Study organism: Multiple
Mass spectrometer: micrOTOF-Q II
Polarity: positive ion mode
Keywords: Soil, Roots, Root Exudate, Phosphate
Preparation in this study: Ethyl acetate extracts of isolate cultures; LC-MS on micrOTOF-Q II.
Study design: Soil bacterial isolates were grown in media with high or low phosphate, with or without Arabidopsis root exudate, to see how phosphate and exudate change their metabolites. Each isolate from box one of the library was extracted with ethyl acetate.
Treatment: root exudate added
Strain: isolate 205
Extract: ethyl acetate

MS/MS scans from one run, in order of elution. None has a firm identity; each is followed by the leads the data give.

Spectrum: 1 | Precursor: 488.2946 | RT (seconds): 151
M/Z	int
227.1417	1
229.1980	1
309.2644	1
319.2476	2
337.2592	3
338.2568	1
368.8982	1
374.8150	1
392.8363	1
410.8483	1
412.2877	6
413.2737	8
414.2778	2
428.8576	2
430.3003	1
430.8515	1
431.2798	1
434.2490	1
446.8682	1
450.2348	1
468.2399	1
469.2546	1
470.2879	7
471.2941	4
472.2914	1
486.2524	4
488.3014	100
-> Tentative composition C26H43NNaO6+. This scan alone may not settle the call. Estimated probability 0.83.
Fragment ions: 488.3014 C26H43NNaO6+ (precursor); 470.2879 C26H41NNaO5+ loss of H2O; 430.3003 C26H40NO4+ loss of H3NaO2; 412.2877 C26H38NO3+ loss of H5NaO3; 338.2568 C16H36NO6+ loss of C10H7Na; 337.2592 C17H37O6+ loss of C9H6NNa; 319.2476 C17H35O5+ loss of C9H8NNaO

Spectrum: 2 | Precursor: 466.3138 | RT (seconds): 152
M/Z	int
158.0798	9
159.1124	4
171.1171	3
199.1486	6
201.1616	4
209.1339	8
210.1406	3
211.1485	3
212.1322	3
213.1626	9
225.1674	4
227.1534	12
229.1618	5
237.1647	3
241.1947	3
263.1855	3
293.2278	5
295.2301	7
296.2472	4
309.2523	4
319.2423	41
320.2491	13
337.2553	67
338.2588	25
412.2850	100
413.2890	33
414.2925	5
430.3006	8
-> [M+H]+ of C26H43NO6; best candidate, uncertain: glycocholic acid, CC(CCC(=O)NCC(=O)O)C1CCC2C3C(O)CC4CC(O)CCC4(C)C3CC(O)C12C. Class: Steroids and steroid derivatives. Estimated probability 0.55.
Fragment ions: 412.2850 C26H38NO3+ loss of 3 H2O; 319.2423 C24H31+ loss of C2H13NO6; 295.2301 C18H31O3+ loss of C8H13NO3; 213.1626 C16H21+; 209.1339 C16H17+; 201.1616 C15H21+; 199.1486 C15H19+; 158.0798 C7H12NO3+
Structure candidates for C26H43NO6 [M+H]+, most likely first: glycocholic acid, CC(CCC(=O)NCC(=O)O)C1CCC2C3C(O)CC4CC(O)CCC4(C)C3CC(O)C12C, p=55%; CC(CCC(=O)NCC(=O)O)C1CCC2C3(O)CCC4CC(O)CCC4(C)C3CC(O)C12C, p=13%; CC(CCC(=O)NCC(=O)O)C1CCC2C3CC(O)C4CC(O)CCC4(C)C3CC(O)C12C, p=3%; not listed, p=29%

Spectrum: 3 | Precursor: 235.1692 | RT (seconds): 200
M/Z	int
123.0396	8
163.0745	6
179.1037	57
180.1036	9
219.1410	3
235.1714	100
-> Ion C15H23O2+, likely [M+H]+ of C15H22O2; structure open.

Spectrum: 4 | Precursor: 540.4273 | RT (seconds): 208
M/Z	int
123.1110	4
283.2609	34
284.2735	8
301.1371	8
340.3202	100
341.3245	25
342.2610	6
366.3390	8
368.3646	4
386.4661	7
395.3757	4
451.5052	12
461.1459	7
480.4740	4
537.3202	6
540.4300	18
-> Ion C31H58NO6+, likely [M+H]+ of C31H57NO6; structure open. Class: Fatty Acyls. Estimated probability 0.77.
Fragment ions: 540.4300 C31H58NO6+ (precursor); 366.3390 C23H44NO2+ loss of C8H14O4; 342.2610 C19H36NO4+ loss of C12H22O2; 340.3202 C21H42NO2+; 283.2609 C18H35O2+
Structure candidates for C31H57NO6 [M+H]+, most likely first: CCCCCCCCCCCCCCCC(=O)OCCN1C(C)(C)CC(OC(=O)CCC(=O)O)CC1(C)C (in silico), p=23%; not listed, p=77%

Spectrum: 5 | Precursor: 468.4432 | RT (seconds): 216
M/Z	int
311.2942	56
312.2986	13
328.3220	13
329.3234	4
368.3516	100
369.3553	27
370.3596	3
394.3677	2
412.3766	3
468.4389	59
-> [M+H]+ of C29H57NO3; a weak lead is CCCCCCCCCCCCCCCCCC(=O)OCCN1C(C)(C)CC(O)CC1(C)C or something close to it. Class: Fatty Acyls. Estimated probability 0.63.
Fragment ions: 468.4389 C29H58NO3+ (precursor); 368.3516 C23H46NO2+ loss of C6H12O; 328.3220 C20H42NO2+ loss of C9H16O; 311.2942 C20H39O2+ loss of C9H19NO
Structure candidates for C29H57NO3 [M+H]+, most likely first: CCCCCCCCCCCCCCCCCC(=O)OCCN1C(C)(C)CC(O)CC1(C)C, p=63%; not listed, p=37%

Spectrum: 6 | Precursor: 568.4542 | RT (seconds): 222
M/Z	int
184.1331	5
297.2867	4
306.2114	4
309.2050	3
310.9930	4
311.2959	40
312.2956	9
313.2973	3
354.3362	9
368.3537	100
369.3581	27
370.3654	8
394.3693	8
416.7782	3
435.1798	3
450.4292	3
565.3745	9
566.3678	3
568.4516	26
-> Ion C33H62NO6+, likely [M+H]+ of C33H61NO6; structure open. Estimated probability 0.81.
Fragment ions: 568.4516 C33H62NO6+ (precursor); 394.3693 C25H48NO2+ loss of C8H14O4; 370.3654 C23H48NO2+ loss of C10H14O4; 368.3537 C23H46NO2+; 354.3362 C22H44NO2+; 311.2959 C20H39O2+; 184.1331 C10H18NO2+
Structure candidates for C33H61NO6 [M+H]+, most likely first: CCCCCCCCCCCCCCCCCC(=O)OCCN1C(C)(C)CC(OC(=O)CCC(=O)O)CC1(C)C (in silico), p=21%; not listed, p=79%

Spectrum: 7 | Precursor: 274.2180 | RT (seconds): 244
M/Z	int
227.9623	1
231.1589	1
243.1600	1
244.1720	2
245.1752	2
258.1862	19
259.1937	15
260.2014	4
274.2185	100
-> Ion C18H28NO+, likely [M+H]+ of C18H27NO; structure open. This scan alone may not settle the call. Estimated probability 0.70.
Fragment ions: 274.2185 C18H28NO+ (precursor); 260.2014 C17H26NO+ loss of CH2; 258.1862 C17H24NO+ loss of CH4; 244.1720 C16H22NO+ loss of C2H6
Structure candidates for C18H27NO [M+H]+, most likely first: 5,7-ditert-butyl-2-propan-2-yl-1,3-benzoxazole, CC(C)c1nc2cc(C(C)(C)C)cc(C(C)(C)C)c2o1, p=20%; CC(C)(C)c1cc(C2=NCCC2)cc(C(C)(C)C)c1O (in silico), p=9%; not listed, p=71%

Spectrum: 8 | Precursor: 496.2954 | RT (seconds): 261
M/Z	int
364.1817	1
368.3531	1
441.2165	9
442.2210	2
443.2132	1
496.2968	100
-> Tentative composition C28H44NNaO3P+. Another ion of the same compound would help confirm this.

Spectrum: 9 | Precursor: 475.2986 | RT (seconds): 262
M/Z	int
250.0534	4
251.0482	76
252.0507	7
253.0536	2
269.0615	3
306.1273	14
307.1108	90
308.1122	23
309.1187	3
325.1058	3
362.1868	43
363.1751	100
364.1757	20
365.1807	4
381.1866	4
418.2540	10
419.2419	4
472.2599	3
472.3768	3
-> [M+H]+ of C28H43O4P; best candidate, uncertain: bis(2,4-ditert-butylphenyl) hydrogen phosphate, CC(C)(C)c1ccc(OP(=O)(O)Oc2ccc(C(C)(C)C)cc2C(C)(C)C)c(C(C)(C)C)c1. Estimated probability 0.69.
Fragment ions: 363.1751 C20H28O4P+ loss of C8H16; 307.1108 C16H20O4P+ loss of C12H24
Structure candidates for C28H43O4P [M+H]+, most likely first: bis(2,4-ditert-butylphenyl) hydrogen phosphate, CC(C)(C)c1ccc(OP(=O)(O)Oc2ccc(C(C)(C)C)cc2C(C)(C)C)c(C(C)(C)C)c1, p=69%; not listed, p=31%

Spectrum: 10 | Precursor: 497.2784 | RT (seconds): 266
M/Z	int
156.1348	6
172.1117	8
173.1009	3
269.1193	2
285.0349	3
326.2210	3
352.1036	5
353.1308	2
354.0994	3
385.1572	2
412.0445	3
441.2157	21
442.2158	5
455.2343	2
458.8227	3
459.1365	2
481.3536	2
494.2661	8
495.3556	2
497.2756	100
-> The ion is C28H43NaO4P+. Another ion of the same compound would help confirm this.

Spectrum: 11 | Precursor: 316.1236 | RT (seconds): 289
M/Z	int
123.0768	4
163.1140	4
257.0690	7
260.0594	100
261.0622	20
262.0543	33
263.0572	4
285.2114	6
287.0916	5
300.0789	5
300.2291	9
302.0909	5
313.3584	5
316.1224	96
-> [M+H]+ of C17H18ClN3O, probably Bumetrizole, Cc1cc(-n2nc3ccc(Cl)cc3n2)c(O)c(C(C)(C)C)c1. Class: Azoles. Estimated probability 0.86.
Fragment ions: 316.1224 C17H19ClN3O+ (precursor); 287.0916 C16H16ClN2O+ loss of CH3N; 260.0594 C13H11ClN3O+ loss of C4H8
Structure candidates for C17H18ClN3O [M+H]+, most likely first: Bumetrizole, Cc1cc(-n2nc3ccc(Cl)cc3n2)c(O)c(C(C)(C)C)c1, p=86%; not listed, p=14%

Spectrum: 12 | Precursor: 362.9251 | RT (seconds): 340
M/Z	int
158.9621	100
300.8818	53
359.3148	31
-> Reads as inorganic or metal-containing ion. Estimated probability 0.80.

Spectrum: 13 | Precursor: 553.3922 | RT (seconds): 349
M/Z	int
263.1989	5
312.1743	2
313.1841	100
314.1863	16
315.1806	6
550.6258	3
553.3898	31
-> Ion C30H58NaO5S+, likely [M+Na]+ of C30H58O5S; structure open. Estimated probability 0.71.
Structure candidates for C30H58O5S [M+Na]+, most likely first: Didodecyl 3,3'-sulphinylbispropionate, CCCCCCCCCCCCOC(=O)CC[S+]([O-])CCC(=O)OCCCCCCCCCCCC, p=37%; not listed, p=63%

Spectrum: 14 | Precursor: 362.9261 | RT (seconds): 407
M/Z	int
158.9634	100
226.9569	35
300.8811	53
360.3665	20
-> Reads as inorganic or metal-containing ion. This scan alone may not settle the call. Estimated probability 0.77.

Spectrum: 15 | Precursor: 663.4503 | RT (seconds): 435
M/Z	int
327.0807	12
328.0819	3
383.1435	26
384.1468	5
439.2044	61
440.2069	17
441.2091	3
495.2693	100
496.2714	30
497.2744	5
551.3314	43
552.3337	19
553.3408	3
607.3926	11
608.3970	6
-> [M+H]+ of C42H63O4P, probably Tris(2,4-di-tert-butylphenyl)phosphate, CC(C)(C)c1ccc(OP(=O)(Oc2ccc(C(C)(C)C)cc2C(C)(C)C)Oc2ccc(C(C)(C)C)cc2C(C)(C)C)c(C(C)(C)C)c1. Class: Organic phosphoric acids and derivatives. Estimated probability 0.84.
Fragment ions: 607.3926 C38H56O4P+ loss of C4H8; 551.3314 C34H48O4P+ loss of C8H16; 495.2693 C30H40O4P+ loss of C12H24; 439.2044 C26H32O4P+; 383.1435 C22H24O4P+
Structure candidates for C42H63O4P [M+H]+, most likely first: Tris(2,4-di-tert-butylphenyl)phosphate, CC(C)(C)c1ccc(OP(=O)(Oc2ccc(C(C)(C)C)cc2C(C)(C)C)Oc2ccc(C(C)(C)C)cc2C(C)(C)C)c(C(C)(C)C)c1, p=84%; not listed, p=16%

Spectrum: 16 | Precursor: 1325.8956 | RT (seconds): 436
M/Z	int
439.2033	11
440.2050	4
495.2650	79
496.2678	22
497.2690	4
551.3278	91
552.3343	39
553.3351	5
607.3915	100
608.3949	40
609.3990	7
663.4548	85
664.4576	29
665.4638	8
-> The ion is C84H127O8P2+. Another ion of the same compound would help confirm this. Much of the strong signal is not assigned to this ion.

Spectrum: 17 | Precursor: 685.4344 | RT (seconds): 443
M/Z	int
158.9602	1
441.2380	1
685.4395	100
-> [M+Na]+ of C42H63O4P, probably Tris(2,4-di-tert-butylphenyl)phosphate, CC(C)(C)c1ccc(OP(=O)(Oc2ccc(C(C)(C)C)cc2C(C)(C)C)Oc2ccc(C(C)(C)C)cc2C(C)(C)C)c(C(C)(C)C)c1. Class: Organic phosphoric acids and derivatives. Another ion of the same compound would help confirm this. Estimated probability 0.80.

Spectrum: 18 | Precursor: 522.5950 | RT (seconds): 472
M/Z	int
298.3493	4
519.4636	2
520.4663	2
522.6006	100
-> Tentative composition C36H76N+.

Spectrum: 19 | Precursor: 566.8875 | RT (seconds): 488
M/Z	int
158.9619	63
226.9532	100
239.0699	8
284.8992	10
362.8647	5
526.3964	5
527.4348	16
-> Reads as inorganic or metal-containing ion. Estimated probability 0.80.

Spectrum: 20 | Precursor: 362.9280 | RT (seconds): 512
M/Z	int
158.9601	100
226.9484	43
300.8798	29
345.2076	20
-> Reads as inorganic or metal-containing ion. This scan alone may not settle the call. Estimated probability 0.75.
